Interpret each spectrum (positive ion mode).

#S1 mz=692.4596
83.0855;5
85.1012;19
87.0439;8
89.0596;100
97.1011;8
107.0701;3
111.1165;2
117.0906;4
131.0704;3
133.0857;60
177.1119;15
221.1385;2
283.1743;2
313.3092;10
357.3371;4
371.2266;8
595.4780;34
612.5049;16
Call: Mass differences fit SO3 to 612.5049. Fragments with one fitting formula: 97.1011 C7H13+, 89.0596 C4H9O2+, 87.0439 C4H7O2+, 85.1012 C6H13+. Retention 443 s.

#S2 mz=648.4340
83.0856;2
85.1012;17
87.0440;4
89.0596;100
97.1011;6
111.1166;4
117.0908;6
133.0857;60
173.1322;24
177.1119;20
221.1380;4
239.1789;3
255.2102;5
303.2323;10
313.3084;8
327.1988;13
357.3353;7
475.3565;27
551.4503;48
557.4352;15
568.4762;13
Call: Likely formula C30H62O11S ([M+NH4]+, ion C30H66NO11S+). Estimated probability 0.76. Retention 440 s.
Peak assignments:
85.1012: C6H13+
87.0440: C4H7O2+
89.0596: C4H9O2+
97.1011: C7H13+
117.0908: C6H13O2+
133.0857: C6H13O3+
173.1322: C13H17+
177.1119: C8H17O4+
221.1380: C10H21O5+
255.2102: C19H27+
303.2323: C20H31O2+
313.3084: C20H41O2+
327.1988: C18H31O3S+
357.3353: C22H45O3+
551.4503: C30H63O8+ (loss of H3NO3S)
Ranked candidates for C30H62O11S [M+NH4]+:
CCCCCCCCCCCCCCCCOCCOCCOCCOCCOCCOCCOCCOS(=O)(=O)O: 0.50
not listed: 0.50

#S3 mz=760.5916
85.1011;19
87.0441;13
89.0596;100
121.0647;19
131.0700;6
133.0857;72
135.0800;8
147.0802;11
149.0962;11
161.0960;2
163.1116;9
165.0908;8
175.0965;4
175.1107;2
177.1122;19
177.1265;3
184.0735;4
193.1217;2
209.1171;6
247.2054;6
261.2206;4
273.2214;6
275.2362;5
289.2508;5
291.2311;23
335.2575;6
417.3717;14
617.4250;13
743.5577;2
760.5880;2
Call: Likely formula C42H78O10 ([M+NH4]+, ion C42H82NO10+). Estimated probability 0.92. Retention 448 s.
Peak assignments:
85.1011: C6H13+
87.0441: C4H7O2+
121.0647: C8H9O+
131.0700: C6H11O3+
135.0800: C9H11O+
147.0802: C10H11O+
149.0962: C10H13O+
163.1116: C11H15O+
165.0908: C10H13O2+
209.1171: C12H17O3+
247.2054: C17H27O+
273.2214: C19H29O+
275.2362: C19H31O+
289.2508: C20H33O+
291.2311: C19H31O2+
335.2575: C21H35O3+
417.3717: C28H49O2+
617.4250: C33H61O10+
760.5880: C42H82NO10+ precursor
Ranked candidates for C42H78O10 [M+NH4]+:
CCCCCCCCCCCCCCCCCCc1ccc(OCCOCCOCCOCCOCCOCCOCCOCCOCCO)cc1: 0.12
CCCCCCCCCc1cccc(CCCCCCCCC)c1OCCOCCOCCOCCOCCOCCOCCOCCOCCO: 0.07
CCCCCCCCCc1ccc(OCCOCCOCCOCCOCCOCCOCCOCCOCCO)c(CCCCCCCCC)c1: 0.06
not listed: 0.75

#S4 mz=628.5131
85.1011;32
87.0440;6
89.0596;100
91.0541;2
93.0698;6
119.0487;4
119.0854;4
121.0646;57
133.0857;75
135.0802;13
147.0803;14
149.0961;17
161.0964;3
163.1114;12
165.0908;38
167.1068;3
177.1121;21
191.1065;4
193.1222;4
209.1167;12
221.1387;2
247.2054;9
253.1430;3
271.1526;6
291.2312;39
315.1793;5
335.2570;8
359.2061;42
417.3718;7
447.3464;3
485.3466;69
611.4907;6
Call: Tentatively CCCCCCCCCCCCCCCCCCc1ccc(OCCOCCOCCOCCOCCOCCO)cc1 or a related isomer (C36H66O7, [M+NH4]+). Estimated probability 0.51. Retention 450 s.
Peak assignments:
85.1011: C6H13+
87.0440: C4H7O2+
93.0698: C7H9+
121.0646: C8H9O+
135.0802: C9H11O+
147.0803: C10H11O+
149.0961: C10H13O+
163.1114: C11H15O+
165.0908: C10H13O2+
193.1222: C12H17O2+
209.1167: C12H17O3+
247.2054: C17H27O+
271.1526: C14H23O5+
291.2312: C19H31O2+
315.1793: C16H27O6+
335.2570: C21H35O3+
359.2061: C18H31O7+
485.3466: C27H49O7+
Ranked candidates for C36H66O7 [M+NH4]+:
CCCCCCCCCCCCCCCCCCc1ccc(OCCOCCOCCOCCOCCOCCO)cc1: 0.32
not listed: 0.68

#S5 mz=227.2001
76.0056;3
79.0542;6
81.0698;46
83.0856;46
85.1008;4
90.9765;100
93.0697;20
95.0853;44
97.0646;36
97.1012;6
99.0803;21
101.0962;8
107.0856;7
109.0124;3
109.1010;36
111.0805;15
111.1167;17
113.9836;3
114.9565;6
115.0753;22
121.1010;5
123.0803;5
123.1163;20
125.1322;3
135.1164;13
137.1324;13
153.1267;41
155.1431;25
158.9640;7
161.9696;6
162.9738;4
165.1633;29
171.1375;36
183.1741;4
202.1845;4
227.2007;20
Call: Likely formula C14H26O2 ([M+H]+, ion C14H27O2+). Estimated probability 0.85. Retention 434 s.
Peak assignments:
79.0542: C6H7+
81.0698: C6H9+
83.0856: C6H11+
93.0697: C7H9+
95.0853: C7H11+
97.0646: C6H9O+
97.1012: C7H13+
99.0803: C6H11O+
101.0962: C6H13O+
107.0856: C8H11+
109.1010: C8H13+
111.0805: C7H11O+
111.1167: C8H15+
115.0753: C6H11O2+
121.1010: C9H13+
123.0803: C8H11O+
123.1163: C9H15+
137.1324: C10H17+ (loss of C4H10O2)
153.1267: C10H17O+ (loss of C4H10O)
155.1431: C10H19O+ (loss of C4H8O)
165.1633: C12H21+ (loss of C2H6O2)
171.1375: C10H19O2+ (loss of C4H8)
227.2007: C14H27O2+ precursor
Ranked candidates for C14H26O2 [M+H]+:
1,1-Diethoxy-3,7-dimethyl-2,6-octadiene, CCOC(C=C(C)CCC=C(C)C)OCC: 0.14
2-(2,6-dimethylhept-5-enyl)-4-methyl-1,3-dioxane, CC(C)=CCCC(C)CC1OCCC(C)O1: 0.04
not listed: 0.82

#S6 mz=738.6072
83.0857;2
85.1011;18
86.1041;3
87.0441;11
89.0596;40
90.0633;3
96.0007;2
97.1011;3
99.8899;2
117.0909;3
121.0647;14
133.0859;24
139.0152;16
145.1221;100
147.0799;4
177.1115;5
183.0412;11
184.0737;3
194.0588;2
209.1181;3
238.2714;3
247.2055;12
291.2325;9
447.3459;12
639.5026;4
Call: Fragments with one fitting formula: 133.0859 C6H13O3+, 121.0647 C8H9O+, 89.0596 C4H9O2+, 87.0441 C4H7O2+, 85.1011 C6H13+. Retention 443 s.

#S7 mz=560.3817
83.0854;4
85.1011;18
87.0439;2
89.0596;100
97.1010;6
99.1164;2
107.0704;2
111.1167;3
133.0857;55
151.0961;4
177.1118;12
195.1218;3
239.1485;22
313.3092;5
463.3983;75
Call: Tentatively CCCCCCCCCCCCCCCCOCCOCCOCCOCCOCCOS(=O)(=O)O or a related isomer (C26H54O9S, [M+NH4]+). Class: Organic sulfuric acids and derivatives. Estimated probability 0.54. Retention 430 s.
Peak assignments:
83.0854: C6H11+
85.1011: C6H13+
89.0596: C4H9O2+
97.1010: C7H13+
133.0857: C6H13O3+
151.0961: C6H15O4+
177.1118: C8H17O4+
239.1485: C10H23O6+
313.3092: C20H41O2+
463.3983: C26H55O6+ (loss of H3NO3S)
Ranked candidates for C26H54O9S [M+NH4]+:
CCCCCCCCCCCCCCCCOCCOCCOCCOCCOCCOS(=O)(=O)O: 0.54
CCCCCCCCC(CCCCCC)COCCOCCOCCOCCOCCOS(=O)(=O)O: 0.05
not listed: 0.41

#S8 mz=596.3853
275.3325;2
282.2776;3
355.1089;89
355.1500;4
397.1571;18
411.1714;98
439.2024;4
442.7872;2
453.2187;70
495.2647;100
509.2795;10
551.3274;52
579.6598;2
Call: Mass differences fit C2H7N to 551.3274. Candidate ion formulas, none certain: C36H55NO4P+ (score 0.21, explains 86%). Retention 465 s.

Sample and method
Sample origin: Homo sapiens
Acquired on: Q Exactive
Sample: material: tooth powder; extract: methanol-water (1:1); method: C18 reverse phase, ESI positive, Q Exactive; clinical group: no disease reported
Data set: phase2 1000 teeth
Keywords: Teeth, Stains
MassIVE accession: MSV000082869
